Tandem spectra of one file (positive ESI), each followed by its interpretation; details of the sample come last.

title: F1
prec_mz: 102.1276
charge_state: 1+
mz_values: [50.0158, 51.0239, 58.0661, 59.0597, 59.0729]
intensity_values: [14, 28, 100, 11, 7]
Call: Likely Triethylamine, CCN(CC)CC (C6H15N, [M+H]+). Class: Organonitrogen compounds. It comes off at 4.0 min.
Ranked candidates for C6H15N [M+H]+: 0.76 Triethylamine, CCN(CC)CC; 0.24 none of these
Assigned peaks: m/z 58.0661 C3H8N+

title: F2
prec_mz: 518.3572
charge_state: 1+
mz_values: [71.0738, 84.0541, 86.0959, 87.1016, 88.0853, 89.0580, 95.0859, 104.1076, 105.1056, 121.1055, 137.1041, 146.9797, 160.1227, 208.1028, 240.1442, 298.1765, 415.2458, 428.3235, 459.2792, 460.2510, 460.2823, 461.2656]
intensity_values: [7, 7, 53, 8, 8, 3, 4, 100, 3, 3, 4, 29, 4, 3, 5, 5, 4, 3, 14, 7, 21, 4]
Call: A weak lead: LPC O-17:0, C25H54NO6P, [M+Na]+. This ion alone may not settle the call. It comes off at 4.1 min.
Assigned peaks: m/z 460.2823 C21H44NNaO6P+; m/z 298.1765 C12H29NO5P+; m/z 104.1076 C5H14NO+; m/z 86.0959 C5H12N+

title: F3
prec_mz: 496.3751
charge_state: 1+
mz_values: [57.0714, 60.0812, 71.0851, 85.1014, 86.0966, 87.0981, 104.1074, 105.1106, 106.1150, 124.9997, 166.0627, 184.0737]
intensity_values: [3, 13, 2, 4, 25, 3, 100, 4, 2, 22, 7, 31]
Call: A weak lead: LPC O-17:0, C25H54NO6P, [M+H]+. It comes off at 4.1 min.
Assigned peaks: m/z 184.0737 C5H15NO4P+; m/z 166.0627 C5H13NO3P+; m/z 124.9997 C2H6O4P+; m/z 104.1074 C5H14NO+; m/z 86.0966 C5H12N+; m/z 60.0812 C3H10N+

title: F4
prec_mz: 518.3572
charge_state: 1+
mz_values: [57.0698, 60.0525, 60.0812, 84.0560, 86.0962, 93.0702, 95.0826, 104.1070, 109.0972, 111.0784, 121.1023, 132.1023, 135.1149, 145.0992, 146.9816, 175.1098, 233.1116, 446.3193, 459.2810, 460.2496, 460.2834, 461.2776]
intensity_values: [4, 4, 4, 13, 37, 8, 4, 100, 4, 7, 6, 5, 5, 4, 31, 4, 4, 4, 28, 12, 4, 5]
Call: A weak lead: LPC O-17:0, C25H54NO6P, [M+Na]+. A better scan would help confirm this. It comes off at 4.1 min.
Assigned peaks: m/z 459.2810 C22H45NaO6P+; m/z 146.9816 C2H5NaO4P+; m/z 132.1023 C6H14NO2+; m/z 121.1023 C9H13+; m/z 111.0784 C5H12NaO+; m/z 104.1070 C5H14NO+; m/z 93.0702 C7H9+; m/z 86.0962 C5H12N+; m/z 60.0812 C3H10N+; m/z 57.0698 C4H9+

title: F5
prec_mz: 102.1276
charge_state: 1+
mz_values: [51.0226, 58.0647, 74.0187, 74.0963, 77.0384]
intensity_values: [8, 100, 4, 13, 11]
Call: Likely Triethylamine, CCN(CC)CC (C6H15N, [M+H]+). Class: Organonitrogen compounds. It comes off at 4.1 min.
Ranked candidates for C6H15N [M+H]+: 0.75 Triethylamine, CCN(CC)CC; 0.25 none of these
Assigned peaks: m/z 74.0963 C4H12N+; m/z 58.0647 C3H8N+

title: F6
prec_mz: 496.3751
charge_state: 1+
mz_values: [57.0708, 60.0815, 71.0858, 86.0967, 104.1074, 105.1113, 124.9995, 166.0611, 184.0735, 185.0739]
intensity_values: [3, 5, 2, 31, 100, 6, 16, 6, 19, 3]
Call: Probably LPC O-17:0, C25H54NO6P, as [M+H]+. It comes off at 4.1 min.
Assigned peaks: m/z 184.0735 C5H15NO4P+; m/z 166.0611 C5H13NO3P+; m/z 124.9995 C2H6O4P+; m/z 104.1074 C5H14NO+; m/z 86.0967 C5H12N+; m/z 60.0815 C3H10N+

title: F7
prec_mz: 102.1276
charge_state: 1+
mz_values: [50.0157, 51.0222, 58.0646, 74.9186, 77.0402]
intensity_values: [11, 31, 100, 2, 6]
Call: Likely Triethylamine, CCN(CC)CC (C6H15N, [M+H]+). Class: Organonitrogen compounds. It comes off at 4.1 min.
Ranked candidates for C6H15N [M+H]+: 0.76 Triethylamine, CCN(CC)CC; 0.24 none of these
Assigned peaks: m/z 58.0646 C3H8N+

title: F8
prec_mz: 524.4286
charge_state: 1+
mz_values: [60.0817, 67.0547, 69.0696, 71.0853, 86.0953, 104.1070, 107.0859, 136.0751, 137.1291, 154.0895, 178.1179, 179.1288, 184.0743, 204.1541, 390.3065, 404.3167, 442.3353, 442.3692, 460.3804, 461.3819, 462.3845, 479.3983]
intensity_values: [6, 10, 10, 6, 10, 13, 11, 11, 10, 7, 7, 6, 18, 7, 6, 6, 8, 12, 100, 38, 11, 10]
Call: Ion formula probably C31H58NO5+. It comes off at 4.1 min.
Assigned peaks: m/z 460.3804 C29H50NO3+; m/z 442.3692 C29H48NO2+; m/z 184.0743 C12H10NO+; m/z 179.1288 C8H19O4+; m/z 136.0751 C8H10NO+; m/z 107.0859 C8H11+; m/z 104.1070 C5H14NO+; m/z 86.0953 C5H12N+; m/z 71.0853 C5H11+; m/z 69.0696 C5H9+; m/z 67.0547 C5H7+; m/z 60.0817 C3H10N+

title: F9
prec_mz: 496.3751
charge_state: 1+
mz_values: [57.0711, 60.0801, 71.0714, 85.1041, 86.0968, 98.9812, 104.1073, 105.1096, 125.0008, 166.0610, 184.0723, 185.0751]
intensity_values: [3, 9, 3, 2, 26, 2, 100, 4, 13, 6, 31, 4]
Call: A weak lead: LPC O-17:0, C25H54NO6P, [M+H]+. It comes off at 4.1 min.
Assigned peaks: m/z 184.0723 C5H15NO4P+; m/z 166.0610 C5H13NO3P+; m/z 125.0008 C2H6O4P+; m/z 104.1073 C5H14NO+; m/z 86.0968 C5H12N+; m/z 60.0801 C3H10N+

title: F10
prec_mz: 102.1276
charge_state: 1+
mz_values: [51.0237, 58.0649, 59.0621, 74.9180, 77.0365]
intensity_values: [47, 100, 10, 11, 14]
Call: Likely formula C6H15N ([M+H]+, ion C6H16N+). Class: Organonitrogen compounds. It comes off at 4.1 min.
Ranked candidates: 0.41 Triethylamine, CCN(CC)CC as [M+H]+; 0.06 trimethyl(propyl)azanium, CCC[N+](C)(C)C as [M]+; 0.05 N,N-dimethylbutylamine, CCCCN(C)C as [M+H]+; 0.03 hexylamine, CCCCCCN as [M+H]+; 0.45 none of these
Assigned peaks: m/z 58.0649 C3H8N+

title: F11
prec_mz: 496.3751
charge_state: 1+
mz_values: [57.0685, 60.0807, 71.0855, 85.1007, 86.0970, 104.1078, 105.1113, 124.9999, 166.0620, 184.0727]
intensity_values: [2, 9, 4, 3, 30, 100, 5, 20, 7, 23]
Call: Probably LPC O-17:0, C25H54NO6P, as [M+H]+. It comes off at 4.1 min.
Assigned peaks: m/z 184.0727 C5H15NO4P+; m/z 166.0620 C5H13NO3P+; m/z 124.9999 C2H6O4P+; m/z 104.1078 C5H14NO+; m/z 86.0970 C5H12N+; m/z 71.0855 C5H11+; m/z 60.0807 C3H10N+

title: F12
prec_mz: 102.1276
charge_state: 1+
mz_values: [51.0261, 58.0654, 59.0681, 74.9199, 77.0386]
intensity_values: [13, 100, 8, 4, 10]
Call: Likely formula C6H15N ([M+H]+, ion C6H16N+). A better scan would help confirm this. It comes off at 4.2 min.
Ranked candidates for C6H15N [M+H]+: 0.27 Triethylamine, CCN(CC)CC; 0.10 1,3-Dimethylbutylamine, CC(C)CC(C)N; 0.10 Dipropylamine, CCCNCCC; 0.07 N,N-dimethylbutylamine, CCCCN(C)C; 0.46 none of these
Assigned peaks: m/z 58.0654 C3H8N+

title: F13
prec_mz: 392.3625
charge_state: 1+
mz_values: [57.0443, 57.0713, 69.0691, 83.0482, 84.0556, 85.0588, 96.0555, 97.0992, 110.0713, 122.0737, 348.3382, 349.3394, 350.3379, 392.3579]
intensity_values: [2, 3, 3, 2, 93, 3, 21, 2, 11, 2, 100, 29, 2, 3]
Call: Tentative formulas, best first: C24H46N3O+, score 0.27; C22H51NO2P+, score 0.23. It comes off at 4.2 min.

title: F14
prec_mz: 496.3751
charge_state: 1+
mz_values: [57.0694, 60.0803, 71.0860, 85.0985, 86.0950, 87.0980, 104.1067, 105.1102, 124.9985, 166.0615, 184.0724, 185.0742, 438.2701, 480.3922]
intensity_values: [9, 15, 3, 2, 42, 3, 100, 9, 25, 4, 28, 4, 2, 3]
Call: A weak lead: LPC O-17:0, C25H54NO6P, [M+H]+. It comes off at 4.2 min.
Assigned peaks: m/z 184.0724 C5H15NO4P+; m/z 124.9985 C2H6O4P+; m/z 104.1067 C5H14NO+; m/z 86.0950 C5H12N+; m/z 60.0803 C3H10N+; m/z 57.0694 C4H9+

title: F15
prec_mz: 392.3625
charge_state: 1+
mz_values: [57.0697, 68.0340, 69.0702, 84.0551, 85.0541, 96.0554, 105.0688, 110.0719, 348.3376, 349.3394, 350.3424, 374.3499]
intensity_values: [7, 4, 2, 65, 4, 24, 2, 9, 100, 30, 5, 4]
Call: Tentative formulas, best first: C24H46N3O+, score 0.69. If right, neutral C24H45N3O, [M+H]+. If C24H46N3O+: peaks explained: 374.3499 C24H44N3+, 348.3376 C22H42N3+, 110.0719 C5H8N3+, 96.0554 C4H6N3+, 84.0551 C3H6N3+, 57.0697 C4H9+. It comes off at 4.2 min.

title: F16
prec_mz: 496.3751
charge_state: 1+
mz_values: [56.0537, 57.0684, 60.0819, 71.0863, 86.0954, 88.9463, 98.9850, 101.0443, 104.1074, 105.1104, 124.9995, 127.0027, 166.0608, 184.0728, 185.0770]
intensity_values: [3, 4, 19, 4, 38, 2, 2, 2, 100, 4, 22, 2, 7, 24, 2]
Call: A weak lead: LPC O-17:0, C25H54NO6P, [M+H]+. It comes off at 4.2 min.
Assigned peaks: m/z 184.0728 C5H15NO4P+; m/z 124.9995 C2H6O4P+; m/z 104.1074 C5H14NO+; m/z 86.0954 C5H12N+; m/z 71.0863 C5H11+; m/z 60.0819 C3H10N+

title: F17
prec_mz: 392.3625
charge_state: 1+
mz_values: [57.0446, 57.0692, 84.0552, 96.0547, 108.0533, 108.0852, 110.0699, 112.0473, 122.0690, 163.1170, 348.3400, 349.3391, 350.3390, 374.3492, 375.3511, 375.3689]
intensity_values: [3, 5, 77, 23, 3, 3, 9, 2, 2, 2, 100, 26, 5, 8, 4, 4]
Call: Tentative formulas, best first: C24H46N3O+, score 0.72. If right, neutral C24H45N3O, [M+H]+. If C24H46N3O+: assigned ions: 374.3492 C24H44N3+, 350.3390 C23H44NO+, 348.3400 C22H42N3+, 110.0699 C5H8N3+, 96.0547 C4H6N3+, 84.0552 C3H6N3+, 57.0692 C4H9+. It comes off at 4.2 min.

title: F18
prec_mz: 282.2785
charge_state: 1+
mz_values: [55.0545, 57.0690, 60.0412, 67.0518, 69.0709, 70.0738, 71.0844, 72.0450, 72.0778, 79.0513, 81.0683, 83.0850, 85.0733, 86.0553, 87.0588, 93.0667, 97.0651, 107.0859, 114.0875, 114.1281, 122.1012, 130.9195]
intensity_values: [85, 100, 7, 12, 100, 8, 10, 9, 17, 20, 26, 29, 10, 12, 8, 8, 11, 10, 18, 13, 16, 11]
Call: Likely formula C18H35NO ([M+H]+, ion C18H36NO+). Class: Fatty Acyls. It comes off at 4.2 min.
Assigned peaks: m/z 114.1281 C7H16N+; m/z 107.0859 C8H11+; m/z 97.0651 C6H9O+; m/z 83.0850 C6H11+; m/z 81.0683 C6H9+; m/z 72.0450 C3H6NO+; m/z 71.0844 C5H11+; m/z 69.0709 C5H9+; m/z 57.0690 C4H9+; m/z 55.0545 C4H7+

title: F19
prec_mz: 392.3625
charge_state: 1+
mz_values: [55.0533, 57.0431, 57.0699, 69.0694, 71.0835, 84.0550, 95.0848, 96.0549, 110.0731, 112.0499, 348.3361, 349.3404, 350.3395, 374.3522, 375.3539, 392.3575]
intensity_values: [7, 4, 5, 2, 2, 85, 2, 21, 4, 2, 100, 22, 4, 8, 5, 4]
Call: Tentative formulas, best first: C24H46N3O+, score 0.59. If right, neutral C24H45N3O, [M+H]+. If C24H46N3O+: fragments: 374.3522 C24H44N3+, 348.3361 C22H42N3+, 96.0549 C4H6N3+, 84.0550 C3H6N3+, 57.0699 C4H9+, 55.0533 C4H7+. It comes off at 4.2 min.

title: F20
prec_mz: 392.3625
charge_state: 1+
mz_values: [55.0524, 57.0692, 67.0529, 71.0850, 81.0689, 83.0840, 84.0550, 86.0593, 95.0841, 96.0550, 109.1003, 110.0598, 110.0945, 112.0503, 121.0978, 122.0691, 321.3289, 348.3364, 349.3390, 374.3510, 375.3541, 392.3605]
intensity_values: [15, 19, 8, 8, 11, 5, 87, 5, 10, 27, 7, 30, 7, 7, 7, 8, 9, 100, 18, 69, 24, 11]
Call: Neutral losses: H2O to 374.3510. Tentative formulas, best first: C24H46N3O+, score 0.65. If right, neutral C24H45N3O, [M+H]+. If C24H46N3O+: fragment formulas: 374.3510 C24H44N3+, 348.3364 C22H42N3+, 321.3289 C21H41N2+, 112.0503 C4H6N3O+, 110.0598 C6H8NO+, 109.1003 C8H13+, 96.0550 C4H6N3+, 95.0841 C7H11+, 84.0550 C3H6N3+, 83.0840 C6H11+, 81.0689 C6H9+, 71.0850 C5H11+, 67.0529 C5H7+, 57.0692 C4H9+. It comes off at 4.2 min.

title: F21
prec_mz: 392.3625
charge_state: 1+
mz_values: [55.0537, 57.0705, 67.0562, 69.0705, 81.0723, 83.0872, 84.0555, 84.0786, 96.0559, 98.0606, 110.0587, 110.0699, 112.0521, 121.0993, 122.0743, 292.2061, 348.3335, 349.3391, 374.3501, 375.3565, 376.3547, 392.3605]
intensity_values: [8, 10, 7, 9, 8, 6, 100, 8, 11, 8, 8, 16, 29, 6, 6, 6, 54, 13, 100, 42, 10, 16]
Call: Low-mass fragments fit 69.0705 C5H9+, 57.0705 C4H9+, 55.0537 C4H7+. It comes off at 4.3 min.

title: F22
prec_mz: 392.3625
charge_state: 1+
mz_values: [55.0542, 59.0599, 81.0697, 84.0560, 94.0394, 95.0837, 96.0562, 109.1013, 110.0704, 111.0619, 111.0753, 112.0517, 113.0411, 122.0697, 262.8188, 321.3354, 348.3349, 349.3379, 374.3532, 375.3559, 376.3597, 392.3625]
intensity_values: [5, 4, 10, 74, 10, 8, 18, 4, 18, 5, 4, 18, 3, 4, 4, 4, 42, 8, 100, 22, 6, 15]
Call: Neutral losses: H2O to 374.3532. Tentative formulas, best first: C24H46N3O+, score 0.83. If right, neutral C24H45N3O, [M+H]+. If C24H46N3O+: fragment formulas: 374.3532 C24H44N3+, 348.3349 C22H42N3+, 122.0697 C6H8N3+, 112.0517 C4H6N3O+, 110.0704 C5H8N3+, 96.0562 C4H6N3+, 94.0394 C4H4N3+, 84.0560 C3H6N3+, 81.0697 C6H9+, 55.0542 C4H7+. It comes off at 4.3 min.

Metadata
Study organism: Marine sponges, algae and tunicates
Study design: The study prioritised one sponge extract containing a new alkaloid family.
Run details: material: marine sponge n-BuOH extract; extract: n-BuOH partition of EtOH extract; method: UPLC-QTOF MS/MS, Agilent 6545
Data set: Marine Specimens Lab
